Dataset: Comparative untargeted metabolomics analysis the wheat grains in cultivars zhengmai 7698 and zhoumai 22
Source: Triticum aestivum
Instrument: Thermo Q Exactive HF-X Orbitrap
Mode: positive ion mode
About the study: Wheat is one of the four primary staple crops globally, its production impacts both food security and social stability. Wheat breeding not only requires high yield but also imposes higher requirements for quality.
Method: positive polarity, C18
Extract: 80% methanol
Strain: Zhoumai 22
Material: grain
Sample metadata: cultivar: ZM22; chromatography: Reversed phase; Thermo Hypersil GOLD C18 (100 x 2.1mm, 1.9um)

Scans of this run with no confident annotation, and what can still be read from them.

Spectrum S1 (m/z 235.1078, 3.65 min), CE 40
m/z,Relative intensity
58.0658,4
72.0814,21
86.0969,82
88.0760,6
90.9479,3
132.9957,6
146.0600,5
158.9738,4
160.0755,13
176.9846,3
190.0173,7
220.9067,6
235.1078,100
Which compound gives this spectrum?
Ion C12H15N2O3+, likely [M+H]+ of C12H14N2O3; structure open. The spectrum may be mixed.

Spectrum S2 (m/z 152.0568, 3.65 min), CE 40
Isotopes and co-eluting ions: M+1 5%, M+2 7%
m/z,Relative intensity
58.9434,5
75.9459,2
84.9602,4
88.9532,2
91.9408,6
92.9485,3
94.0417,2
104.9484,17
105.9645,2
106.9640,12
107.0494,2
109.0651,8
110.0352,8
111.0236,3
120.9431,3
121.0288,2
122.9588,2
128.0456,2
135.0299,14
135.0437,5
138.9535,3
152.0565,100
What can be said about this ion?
Precursor loses NH3 to 135.0299. The ion is C5H6N5O+.

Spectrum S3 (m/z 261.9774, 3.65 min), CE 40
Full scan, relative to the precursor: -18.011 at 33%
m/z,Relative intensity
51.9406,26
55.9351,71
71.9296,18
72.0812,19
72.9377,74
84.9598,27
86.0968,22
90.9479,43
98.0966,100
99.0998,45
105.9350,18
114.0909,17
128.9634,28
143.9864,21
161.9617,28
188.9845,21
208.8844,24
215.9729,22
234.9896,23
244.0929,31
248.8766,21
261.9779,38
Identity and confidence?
Reads as inorganic or metal-containing ion.

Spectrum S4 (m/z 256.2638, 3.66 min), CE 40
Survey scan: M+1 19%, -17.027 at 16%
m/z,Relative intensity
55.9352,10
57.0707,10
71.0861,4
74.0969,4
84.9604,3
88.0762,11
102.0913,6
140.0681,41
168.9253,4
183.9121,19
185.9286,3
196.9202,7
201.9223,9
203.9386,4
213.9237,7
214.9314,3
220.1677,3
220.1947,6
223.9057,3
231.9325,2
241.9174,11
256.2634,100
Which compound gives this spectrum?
Ion C16H34NO+, likely [M+H]+ of C16H33NO; structure open.

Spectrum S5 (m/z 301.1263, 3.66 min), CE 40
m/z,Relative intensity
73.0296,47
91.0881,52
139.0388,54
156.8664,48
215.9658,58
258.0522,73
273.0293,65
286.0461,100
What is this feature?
Tentative composition C10H17N6O5+. Another ion of the same compound would help confirm this. The spectrum may be mixed.

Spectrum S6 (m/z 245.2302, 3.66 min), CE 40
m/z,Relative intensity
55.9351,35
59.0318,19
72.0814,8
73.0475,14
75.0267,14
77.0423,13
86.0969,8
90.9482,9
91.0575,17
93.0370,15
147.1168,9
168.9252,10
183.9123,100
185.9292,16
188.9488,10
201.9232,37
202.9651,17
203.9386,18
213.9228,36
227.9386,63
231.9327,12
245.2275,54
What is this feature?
Formula: undetermined. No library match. The spectrum may be mixed.

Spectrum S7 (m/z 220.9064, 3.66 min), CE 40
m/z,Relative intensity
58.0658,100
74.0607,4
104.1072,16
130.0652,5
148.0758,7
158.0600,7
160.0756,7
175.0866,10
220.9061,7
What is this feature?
Formula: undetermined. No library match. The spectrum may be mixed.

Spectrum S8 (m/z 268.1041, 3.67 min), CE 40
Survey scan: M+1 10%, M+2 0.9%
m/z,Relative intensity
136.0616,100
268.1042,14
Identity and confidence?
Precursor loses C5H8O4 to 136.0616. [M+H]+ of C10H13N5O4; probably Adenosine, Nc1ncnc2c1ncn2C1OC(CO)C(O)C1O or a near isomer.
Structure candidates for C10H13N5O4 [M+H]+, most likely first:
  Adenosine, Nc1ncnc2c1ncn2C1OC(CO)C(O)C1O 0.29
  not listed 0.71

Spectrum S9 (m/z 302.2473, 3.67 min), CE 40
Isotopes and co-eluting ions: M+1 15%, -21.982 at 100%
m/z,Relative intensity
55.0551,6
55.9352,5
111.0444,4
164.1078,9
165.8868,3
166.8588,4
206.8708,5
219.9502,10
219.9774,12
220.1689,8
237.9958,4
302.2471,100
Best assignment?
Tentative composition C20H32NO+. A better scan would help confirm this.

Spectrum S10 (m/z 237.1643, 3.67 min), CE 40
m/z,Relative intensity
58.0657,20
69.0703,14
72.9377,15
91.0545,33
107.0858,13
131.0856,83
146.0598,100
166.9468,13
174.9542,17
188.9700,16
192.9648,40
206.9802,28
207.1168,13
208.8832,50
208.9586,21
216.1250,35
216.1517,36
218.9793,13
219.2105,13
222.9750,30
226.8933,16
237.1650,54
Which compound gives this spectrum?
Fragments with one fitting formula: 131.0856 C10H11+, 107.0858 C8H11+, 91.0545 C7H7+, 58.0657 C3H8N+. Commonly read as 91.0545 (benzyl or tropylium), though other structures fit. Formula: undetermined. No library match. The spectrum may be mixed.

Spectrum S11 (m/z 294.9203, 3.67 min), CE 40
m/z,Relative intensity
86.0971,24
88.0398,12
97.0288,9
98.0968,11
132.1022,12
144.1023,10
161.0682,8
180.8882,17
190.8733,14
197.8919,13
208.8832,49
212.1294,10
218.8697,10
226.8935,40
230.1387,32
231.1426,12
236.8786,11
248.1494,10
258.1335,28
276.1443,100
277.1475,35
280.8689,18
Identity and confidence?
Reads as inorganic or metal-containing ion. A better scan would help confirm this. The spectrum may be mixed.

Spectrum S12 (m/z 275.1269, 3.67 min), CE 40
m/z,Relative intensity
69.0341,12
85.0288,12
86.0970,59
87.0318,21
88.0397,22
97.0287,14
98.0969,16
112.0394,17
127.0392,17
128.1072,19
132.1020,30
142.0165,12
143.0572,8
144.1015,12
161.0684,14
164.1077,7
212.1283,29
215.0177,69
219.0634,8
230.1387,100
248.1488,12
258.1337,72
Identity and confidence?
Fragments with one fitting formula: 132.1020 C6H14NO2+, 128.1072 C7H14NO+, 112.0394 C5H6NO2+, 88.0397 C3H6NO2+, 86.0970 C5H12N+. Commonly read as 86.0970 (leucine or isoleucine immonium), though other structures fit. Formula: undetermined. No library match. The spectrum may be mixed.

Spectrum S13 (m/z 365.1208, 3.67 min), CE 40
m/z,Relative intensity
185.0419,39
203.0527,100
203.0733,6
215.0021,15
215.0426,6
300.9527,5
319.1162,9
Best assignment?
Tentative composition C16H22NaO8+. The spectrum may be mixed.
Structure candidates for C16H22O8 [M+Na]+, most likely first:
  CC1=CCC2C(C=O)=COC(OC3OC(CO)C(O)C(O)C3O)C12 0.07
  Cc1coc(=O)c2c1C(OC1OC(CO)C(O)C(O)C1O)CC2C 0.07
  not listed 0.86

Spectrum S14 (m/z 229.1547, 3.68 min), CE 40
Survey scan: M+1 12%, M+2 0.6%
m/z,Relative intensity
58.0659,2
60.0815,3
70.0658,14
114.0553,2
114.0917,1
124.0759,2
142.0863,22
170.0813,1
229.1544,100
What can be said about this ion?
Likely Tmap, CC(C(=O)N1CCCC1C(=O)[O-])[N+](C)(C)C (C11H21N2O3, [M]+). Class: Carboxylic acids and derivatives.
Structure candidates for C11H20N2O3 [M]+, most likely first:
  Tmap, CC(C(=O)N1CCCC1C(=O)[O-])[N+](C)(C)C 0.71
  not listed 0.29

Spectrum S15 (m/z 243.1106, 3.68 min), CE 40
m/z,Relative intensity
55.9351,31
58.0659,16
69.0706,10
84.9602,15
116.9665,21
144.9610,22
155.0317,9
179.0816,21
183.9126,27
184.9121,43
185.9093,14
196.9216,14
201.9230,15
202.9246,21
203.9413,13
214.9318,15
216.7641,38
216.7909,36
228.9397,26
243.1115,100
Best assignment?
The ion is C12H16N2NaO2+. Another ion of the same compound would help confirm this. The spectrum may be mixed.
